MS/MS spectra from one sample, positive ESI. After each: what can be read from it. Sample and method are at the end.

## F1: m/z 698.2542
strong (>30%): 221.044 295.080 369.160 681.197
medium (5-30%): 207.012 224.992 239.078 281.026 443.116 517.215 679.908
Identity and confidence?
Likely siloxane background ion. This scan alone may not settle the call. Observed at 63.9 min.

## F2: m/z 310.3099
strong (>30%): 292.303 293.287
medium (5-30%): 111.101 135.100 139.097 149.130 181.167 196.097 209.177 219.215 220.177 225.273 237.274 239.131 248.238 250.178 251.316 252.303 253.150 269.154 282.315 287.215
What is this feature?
Best ion formula, uncertain: C20H40NO+. Observed at 63.9 min.

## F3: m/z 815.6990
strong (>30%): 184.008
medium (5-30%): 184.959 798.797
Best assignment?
Ion formula C47H96N2O6P+; adduct and structure open. Observed at 64.0 min.

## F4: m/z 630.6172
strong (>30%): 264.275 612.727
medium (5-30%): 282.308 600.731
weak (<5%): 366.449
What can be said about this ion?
Best ion formula, uncertain: C42H80NO2+. Much of the strong signal is not assigned to this ion. Observed at 64.0 min.

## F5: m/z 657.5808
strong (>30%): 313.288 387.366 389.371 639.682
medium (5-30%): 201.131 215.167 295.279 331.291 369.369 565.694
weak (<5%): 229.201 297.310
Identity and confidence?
Ion formula C43H77O4+; adduct and structure open. This scan alone may not settle the call. Much of the strong signal is not assigned to this ion. Observed at 64.0 min.

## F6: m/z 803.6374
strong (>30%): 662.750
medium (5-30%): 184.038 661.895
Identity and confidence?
Best ion formula, uncertain: C45H89NO8P+. What was isolated is the M+1 isotope of that ion. Observed at 64.1 min.

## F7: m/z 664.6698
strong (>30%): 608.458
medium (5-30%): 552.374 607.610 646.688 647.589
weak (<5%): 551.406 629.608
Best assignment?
Likely inorganic or metal-containing ion. This scan alone may not settle the call. Observed at 64.2 min.

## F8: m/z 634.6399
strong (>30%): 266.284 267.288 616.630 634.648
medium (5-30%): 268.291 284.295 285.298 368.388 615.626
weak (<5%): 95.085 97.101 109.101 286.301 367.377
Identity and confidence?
Best ion formula, uncertain: C42H82NO2+. What was isolated is the M+2 isotope of that ion. Observed at 64.2 min.

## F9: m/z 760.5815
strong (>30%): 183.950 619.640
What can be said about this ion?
Best ion formula, uncertain: C42H83NO8P+. This scan alone may not settle the call. Much of the strong signal is not assigned to this ion. Observed at 64.4 min.

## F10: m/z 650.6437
strong (>30%): 268.300 [C18H38N+] 632.634 [C42H82NO2+ (H2O lost)]
medium (5-30%): 266.285 [C18H36N+] 284.295 [C18H38NO+] 302.305 [C18H40NO2+] 614.624 [C42H80NO+ (2 H2O lost)]
What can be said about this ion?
Tentatively the lipid Cer 42:1;O2 (C42H83NO3, [M+H]+). Observed at 64.4 min.

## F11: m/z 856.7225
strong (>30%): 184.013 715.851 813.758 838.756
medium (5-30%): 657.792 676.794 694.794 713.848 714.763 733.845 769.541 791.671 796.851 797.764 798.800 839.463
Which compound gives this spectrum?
Best ion formula, uncertain: C50H98NO9+. This scan alone may not settle the call. Much of the strong signal is not assigned to this ion. Observed at 64.5 min.

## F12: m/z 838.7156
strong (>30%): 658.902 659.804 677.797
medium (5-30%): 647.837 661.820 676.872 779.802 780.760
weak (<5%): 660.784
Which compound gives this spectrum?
Ion formula C50H96NO8+; adduct and structure open. This scan alone may not settle the call. Much of the strong signal is not assigned to this ion. Observed at 64.5 min.

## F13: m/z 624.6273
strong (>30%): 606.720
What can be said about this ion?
Ion formula C40H82NO3+; adduct and structure open. This scan alone may not settle the call. Much of the strong signal is not assigned to this ion. Observed at 64.5 min.

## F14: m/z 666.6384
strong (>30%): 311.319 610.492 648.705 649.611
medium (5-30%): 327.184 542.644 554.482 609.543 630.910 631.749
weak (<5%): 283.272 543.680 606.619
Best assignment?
Best ion formula, uncertain: C42H84NO4+. Much of the strong signal is not assigned to this ion. Observed at 64.7 min.

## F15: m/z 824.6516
strong (>30%): 184.073 765.576 [C43H83NaO7P+ (C3H9N lost)] 824.650 [C46H92NNaO7P+ (precursor)]
medium (5-30%): 146.982 [C2H5NaO4P+] 619.602 641.585
weak (<5%): 683.595
Which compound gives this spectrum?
Best ion formula, uncertain: C46H92NNaO7P+. Class: Glycerophospholipids. Observed at 64.8 min.

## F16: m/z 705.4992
strong (>30%): 327.078 [C18H16O4P+] 453.219 [C27H34O4P+] 579.360 [C36H52O4P+ (C9H18 lost)]
medium (5-30%): 184.073 705.501 [C45H70O4P+ (precursor)]
Which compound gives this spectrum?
Best ion formula, uncertain: C45H70O4P+. This scan alone may not settle the call. Observed at 64.8 min.
Candidates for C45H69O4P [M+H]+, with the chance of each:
  tris(4-nonylphenyl) phosphate, CCCCCCCCCc1ccc(OP(=O)(Oc2ccc(CCCCCCCCC)cc2)Oc2ccc(CCCCCCCCC)cc2)cc1, p=0.05
  tris(2-nonylphenyl) phosphate, CCCCCCCCCc1ccccc1OP(=O)(Oc1ccccc1CCCCCCCCC)Oc1ccccc1CCCCCCCCC, p=0.05
  something else, p=0.90

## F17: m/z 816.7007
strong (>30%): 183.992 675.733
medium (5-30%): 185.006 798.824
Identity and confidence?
Tentatively the lipid SM 42:1;O2 (C47H95N2O6P, [M+H]+). What was isolated is the M+1 isotope of that ion. Observed at 65.1 min.

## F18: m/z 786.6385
strong (>30%): 392.319 395.353 [C25H47O3+]
medium (5-30%): 184.032 364.297 [C19H43NO3P+] 367.380 420.371 423.423 474.415 768.703
Identity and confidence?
Tentatively the lipid PE O-40:2 (C45H88NO7P, [M+H]+). This scan alone may not settle the call. Observed at 65.1 min.

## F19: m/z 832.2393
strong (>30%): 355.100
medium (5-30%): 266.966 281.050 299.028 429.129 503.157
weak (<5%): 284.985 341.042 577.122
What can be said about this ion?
Likely siloxane background ion. This scan alone may not settle the call. Observed at 65.1 min.

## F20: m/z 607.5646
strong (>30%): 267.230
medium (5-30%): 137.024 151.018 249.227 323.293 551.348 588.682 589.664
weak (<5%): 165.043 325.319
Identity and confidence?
Ion formula C39H75O4+; adduct and structure open. This scan alone may not settle the call. Observed at 65.1 min.

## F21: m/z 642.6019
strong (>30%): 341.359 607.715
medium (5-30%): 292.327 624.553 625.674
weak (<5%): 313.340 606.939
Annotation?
Best ion formula, uncertain: C39H80NO5+. Much of the strong signal is not assigned to this ion. Observed at 65.2 min.

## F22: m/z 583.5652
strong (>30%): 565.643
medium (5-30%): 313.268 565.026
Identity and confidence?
Best ion formula, uncertain: C37H75O4+. This scan alone may not settle the call. Much of the strong signal is not assigned to this ion. Observed at 65.2 min.

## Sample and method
Organism or sample type: Homo sapiens
Instrument: LTQ Orbitrap Velos
Preparation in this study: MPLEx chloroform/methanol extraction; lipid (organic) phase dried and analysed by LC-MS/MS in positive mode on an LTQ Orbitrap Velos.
Time: 0 hours
Treatment: mock infection
Material: Calu-3 2B4 cells
Method: lipidomics, positive mode
Project: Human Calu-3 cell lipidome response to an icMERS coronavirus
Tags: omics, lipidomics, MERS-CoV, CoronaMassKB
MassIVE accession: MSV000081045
